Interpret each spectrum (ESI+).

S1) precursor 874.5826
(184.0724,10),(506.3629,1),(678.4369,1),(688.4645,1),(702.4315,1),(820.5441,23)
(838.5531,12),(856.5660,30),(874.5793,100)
Best ion formula, uncertain: C46H85NO12P+. Retention time: 3.2 min.
Structure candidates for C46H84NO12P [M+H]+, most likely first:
22% CCC=CCC(O)C=CC1OC(O)CC(O)C1CC=CCCCC(=O)OC(COC(=O)CCCCCCCCCCCCCCCCC)COP(=O)([O-])OCC[N+](C)(C)C
10% CCCCCCCCCCCCCCCCCC(=O)OCC(COP(=O)([O-])OCC[N+](C)(C)C)OC(=O)CCCC=CCC1C2CC(OO2)C1C=CC(CCCCC)OO
7% CCCCCCC=CCCCCCCCCCC(=O)OC(COC(=O)CCCCC(=O)CC1C(O)CC(O)C1C=CC(O)CCCCC)COP(=O)([O-])OCC[N+](C)(C)C
3% CCCCCCC=CCCCCCCCCCC(=O)OC(COC(=O)CCCC=CCC1C(O)CC(O)OC1C=CC(O)CCCCC)COP(=O)([O-])OCC[N+](C)(C)C
58% something else
Assigned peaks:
874.5793: precursor
856.5660: C46H83NO11P+ (loss of H2O)
820.5441: C46H79NO9P+ (loss of 3 H2O)
506.3629: C26H53NO6P+
184.0724: C5H15NO4P+

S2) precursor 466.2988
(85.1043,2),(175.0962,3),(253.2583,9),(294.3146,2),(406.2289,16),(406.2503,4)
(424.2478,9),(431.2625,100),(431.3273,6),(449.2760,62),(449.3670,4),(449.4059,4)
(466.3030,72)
Neutral losses: H2O + NH3 to 431.2625. Tentative formulas, best first: C22H44NO9+, score 0.71. If right, neutral C22H40O9, [M+NH4]+. Under C22H44NO9+: peaks explained: 449.2760 C22H41O9+, 431.2625 C22H39O8+. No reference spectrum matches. Retention time: 3.2 min.

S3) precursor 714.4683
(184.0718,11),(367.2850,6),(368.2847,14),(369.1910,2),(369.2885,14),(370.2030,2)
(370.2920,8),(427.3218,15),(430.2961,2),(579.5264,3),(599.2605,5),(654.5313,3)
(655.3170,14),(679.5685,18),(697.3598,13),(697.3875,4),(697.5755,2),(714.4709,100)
Best ion formula, uncertain: C38H69NO9P+. Retention time: 3.2 min.

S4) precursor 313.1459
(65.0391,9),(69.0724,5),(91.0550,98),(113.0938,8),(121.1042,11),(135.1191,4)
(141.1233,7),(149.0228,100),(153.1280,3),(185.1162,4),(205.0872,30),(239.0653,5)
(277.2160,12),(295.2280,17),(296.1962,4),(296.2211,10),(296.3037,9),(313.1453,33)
By mass alone: 91.0550 C7H7+, 65.0391 C5H5+. Possible markers: 91.0550 (benzyl or tropylium). Tentative formulas, best first: C16H25O4S+, score 0.15. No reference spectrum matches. Retention time: 3.3 min.

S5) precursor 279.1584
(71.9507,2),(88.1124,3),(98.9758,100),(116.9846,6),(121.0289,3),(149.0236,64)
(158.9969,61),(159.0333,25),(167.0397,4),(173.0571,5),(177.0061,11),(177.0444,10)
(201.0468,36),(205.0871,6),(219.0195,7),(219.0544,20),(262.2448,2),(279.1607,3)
Probably not a sample metabolite as such: calcium adduct ion, CaC10H27N2O4+. Retention time: 3.3 min.

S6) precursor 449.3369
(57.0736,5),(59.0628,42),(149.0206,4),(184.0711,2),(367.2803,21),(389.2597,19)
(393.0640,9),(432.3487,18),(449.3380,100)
Composition C26H45N2O4+; not identified further. Another ion of the same compound would help confirm this. Retention time: 3.3 min.

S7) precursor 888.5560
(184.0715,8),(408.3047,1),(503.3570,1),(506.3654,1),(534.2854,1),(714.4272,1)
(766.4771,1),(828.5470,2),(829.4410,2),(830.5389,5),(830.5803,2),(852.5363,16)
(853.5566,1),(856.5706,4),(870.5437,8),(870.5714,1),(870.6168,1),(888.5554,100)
Neutral losses: H2O to 870.5437, 2 H2O to 852.5363. No formula scored well. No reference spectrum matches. Retention time: 3.3 min.

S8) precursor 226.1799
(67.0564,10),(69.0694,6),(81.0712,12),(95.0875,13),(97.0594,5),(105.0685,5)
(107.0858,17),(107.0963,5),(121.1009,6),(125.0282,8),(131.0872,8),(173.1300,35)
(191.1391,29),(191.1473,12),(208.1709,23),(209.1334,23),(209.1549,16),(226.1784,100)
Ion C13H24NO2+, likely [M+H]+ of C13H23NO2; structure open. Retention time: 3.4 min.

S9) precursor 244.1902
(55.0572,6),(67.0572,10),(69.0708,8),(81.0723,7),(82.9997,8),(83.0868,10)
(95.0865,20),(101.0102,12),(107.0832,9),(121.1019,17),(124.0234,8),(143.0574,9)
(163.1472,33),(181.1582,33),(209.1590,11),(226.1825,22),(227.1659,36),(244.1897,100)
Composition C13H26NO3+; not identified further. A better scan would help confirm this. Retention time: 3.4 min.

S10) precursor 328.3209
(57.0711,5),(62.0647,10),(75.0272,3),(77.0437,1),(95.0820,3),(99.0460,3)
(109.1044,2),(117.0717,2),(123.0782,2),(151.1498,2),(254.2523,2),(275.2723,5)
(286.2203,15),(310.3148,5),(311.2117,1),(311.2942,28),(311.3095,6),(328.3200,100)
Composition C20H42NO2+; not identified further. Retention time: 3.4 min.

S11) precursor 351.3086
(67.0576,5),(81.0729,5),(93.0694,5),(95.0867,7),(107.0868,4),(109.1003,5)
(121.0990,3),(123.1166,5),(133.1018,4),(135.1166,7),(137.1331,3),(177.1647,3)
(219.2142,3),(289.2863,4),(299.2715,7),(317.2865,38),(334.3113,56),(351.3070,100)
By mass alone: 137.1331 C10H17+, 135.1166 C10H15+, 133.1018 C10H13+, 123.1166 C9H15+, 93.0694 C7H9+. No formula scored well. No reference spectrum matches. Retention time: 3.4 min.

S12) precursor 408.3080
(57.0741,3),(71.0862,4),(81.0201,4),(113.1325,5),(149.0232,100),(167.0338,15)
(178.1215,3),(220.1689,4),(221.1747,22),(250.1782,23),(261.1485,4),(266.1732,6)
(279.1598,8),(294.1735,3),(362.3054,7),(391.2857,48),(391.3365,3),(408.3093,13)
Ion C24H42NO4+, likely [M+NH4]+ of C24H38O4; structure open. Likely class: Benzene and substituted derivatives. Retention time: 3.4 min.
Structure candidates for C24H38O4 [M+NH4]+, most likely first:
30% Bis(2-ethylhexyl) terephthalate, CCCCC(CC)COC(=O)c1ccc(C(=O)OCC(CC)CCCC)cc1
9% bis(2-ethylhexyl) benzene-1,3-dicarboxylate, CCCCC(CC)COC(=O)c1cccc(C(=O)OCC(CC)CCCC)c1
6% dioctyl benzene-1,4-dicarboxylate, CCCCCCCCOC(=O)c1ccc(C(=O)OCCCCCCCC)cc1
4% bis(6-methylheptyl) benzene-1,3-dicarboxylate, CC(C)CCCCCOC(=O)c1cccc(C(=O)OCCCCCC(C)C)c1
4% dioctyl benzene-1,3-dicarboxylate, CCCCCCCCOC(=O)c1cccc(C(=O)OCCCCCCCC)c1
47% something else
Assigned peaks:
408.3093: precursor
391.2857: C24H39O4+ (loss of NH3)
362.3054: C23H40NO2+ (loss of CH2O2)
279.1598: C16H23O4+
266.1732: C15H24NO3+
221.1747: C11H25O4+
167.0338: C8H7O4+
149.0232: C8H5O3+
113.1325: C8H17+

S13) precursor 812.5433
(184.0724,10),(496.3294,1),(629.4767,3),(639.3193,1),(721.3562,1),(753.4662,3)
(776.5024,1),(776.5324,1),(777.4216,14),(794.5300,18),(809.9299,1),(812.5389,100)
Likely the lipid PC 36:5;O2 (C44H78NO10P, [M+H]+). Retention time: 3.4 min.
Assigned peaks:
812.5389: precursor
794.5300: C44H77NO9P+ (loss of H2O)
753.4662: C41H70O10P+ (loss of C3H9N)
184.0724: C5H15NO4P+

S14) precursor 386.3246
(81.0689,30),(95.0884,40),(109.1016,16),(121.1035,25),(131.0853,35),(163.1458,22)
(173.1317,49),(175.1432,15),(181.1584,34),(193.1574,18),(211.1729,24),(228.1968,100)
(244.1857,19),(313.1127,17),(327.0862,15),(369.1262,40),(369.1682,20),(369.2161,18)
Best ion formula, uncertain: C22H44NO4+. Retention time: 3.4 min.

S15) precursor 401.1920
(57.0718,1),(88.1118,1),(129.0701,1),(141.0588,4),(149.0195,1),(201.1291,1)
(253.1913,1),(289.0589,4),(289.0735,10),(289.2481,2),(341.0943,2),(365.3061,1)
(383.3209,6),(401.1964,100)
Ion C21H30NaO6+, likely [M+Na]+ of C21H30O6; structure open. Retention time: 3.4 min.

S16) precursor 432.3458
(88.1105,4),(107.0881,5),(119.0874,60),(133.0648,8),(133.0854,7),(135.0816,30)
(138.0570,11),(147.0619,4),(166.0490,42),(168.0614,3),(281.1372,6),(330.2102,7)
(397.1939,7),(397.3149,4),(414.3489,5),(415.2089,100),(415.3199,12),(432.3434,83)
Neutral losses: NH3 to 415.3199. By mass alone: 135.0816 C9H11O+. No formula scored well. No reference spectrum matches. Retention time: 3.4 min.

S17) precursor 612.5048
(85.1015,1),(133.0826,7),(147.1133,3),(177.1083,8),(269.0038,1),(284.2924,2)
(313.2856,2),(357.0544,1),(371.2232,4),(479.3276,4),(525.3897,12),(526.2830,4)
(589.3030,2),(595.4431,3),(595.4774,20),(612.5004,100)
Ion C32H70NO9+, likely [M+NH4]+ of C32H66O9; structure open. Retention time: 3.4 min.

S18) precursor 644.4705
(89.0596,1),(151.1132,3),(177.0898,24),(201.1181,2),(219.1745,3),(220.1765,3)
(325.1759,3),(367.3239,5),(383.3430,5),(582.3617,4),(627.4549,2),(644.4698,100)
Composition C35H66NO9+; not identified further. A better scan would help confirm this. Retention time: 3.4 min.
Assigned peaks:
644.4698: precursor
219.1745: C15H23O+
177.0898: C11H13O2+

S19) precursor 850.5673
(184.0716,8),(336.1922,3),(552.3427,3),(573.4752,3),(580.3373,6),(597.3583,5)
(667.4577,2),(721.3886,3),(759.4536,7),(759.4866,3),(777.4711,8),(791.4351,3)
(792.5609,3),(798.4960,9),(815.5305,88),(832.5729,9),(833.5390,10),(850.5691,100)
Best ion formula, uncertain: C48H76N5O8+. Retention time: 3.4 min.
Assigned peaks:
850.5691: precursor
833.5390: C48H73N4O8+ (loss of NH3)
815.5305: C48H71N4O7+ (loss of H2O + NH3)
184.0716: C7H10N3O3+

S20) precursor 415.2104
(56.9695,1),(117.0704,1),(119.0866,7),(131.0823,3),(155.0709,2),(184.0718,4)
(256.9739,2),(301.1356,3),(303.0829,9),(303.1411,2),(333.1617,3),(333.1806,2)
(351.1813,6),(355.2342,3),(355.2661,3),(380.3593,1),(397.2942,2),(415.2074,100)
By mass alone: 155.0709 C8H11O3+, 119.0866 C9H11+, 117.0704 C9H9+. No formula scored well. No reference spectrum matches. Retention time: 3.4 min.

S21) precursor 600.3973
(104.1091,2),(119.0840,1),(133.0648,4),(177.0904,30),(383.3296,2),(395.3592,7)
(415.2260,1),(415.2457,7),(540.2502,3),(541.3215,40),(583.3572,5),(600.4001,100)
Composition C30H60NNaO7P+; not identified further. Retention time: 3.4 min.

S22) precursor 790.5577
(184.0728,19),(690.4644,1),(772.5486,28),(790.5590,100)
Best ion formula, uncertain: C42H81NO10P+. Likely class: Glycerophospholipids. Retention time: 3.5 min.
Assigned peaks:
790.5590: precursor
772.5486: C42H79NO9P+ (loss of H2O)
184.0728: C5H15NO4P+

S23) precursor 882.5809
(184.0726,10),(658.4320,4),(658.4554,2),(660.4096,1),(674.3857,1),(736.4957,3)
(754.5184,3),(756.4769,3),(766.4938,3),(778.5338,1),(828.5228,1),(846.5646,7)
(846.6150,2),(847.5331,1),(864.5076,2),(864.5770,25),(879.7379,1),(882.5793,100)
Neutral losses: H2O to 864.5770, 2 H2O to 846.5646. No formula scored well. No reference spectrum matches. Retention time: 3.5 min.

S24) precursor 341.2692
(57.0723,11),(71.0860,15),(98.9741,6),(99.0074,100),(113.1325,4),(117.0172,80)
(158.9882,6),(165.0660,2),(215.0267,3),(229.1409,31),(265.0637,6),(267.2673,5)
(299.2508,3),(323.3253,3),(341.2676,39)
[M+H]+ of C20H36O4, probably Bis(2-ethylhexyl), CCCCC(CC)COC(=O)C=CC(=O)OCC(CC)CCCC. Likely class: Fatty Acyls. Retention time: 3.5 min.
Structure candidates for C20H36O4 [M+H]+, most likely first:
79% Bis(2-ethylhexyl), CCCCC(CC)COC(=O)C=CC(=O)OCC(CC)CCCC
21% something else
Assigned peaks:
341.2676: precursor
267.2673: C18H35O+ (loss of C2H2O3)
117.0172: C4H5O4+
99.0074: C4H3O3+
71.0860: C5H11+

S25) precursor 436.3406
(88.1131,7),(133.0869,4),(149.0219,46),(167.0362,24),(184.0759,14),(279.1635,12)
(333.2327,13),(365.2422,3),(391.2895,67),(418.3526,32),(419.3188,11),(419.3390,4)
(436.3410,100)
Best ion formula, uncertain: C26H46NO4+. A better scan would help confirm this. Retention time: 3.5 min.

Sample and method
Species: Rattus norvegicus
Material: plasma
Feeding state: Fed
Genotype: low capacity runner
Treatment: caloric restriction 40%
Time: 52 weeks of diet
Method: reversed phase LC-QTOF
Title: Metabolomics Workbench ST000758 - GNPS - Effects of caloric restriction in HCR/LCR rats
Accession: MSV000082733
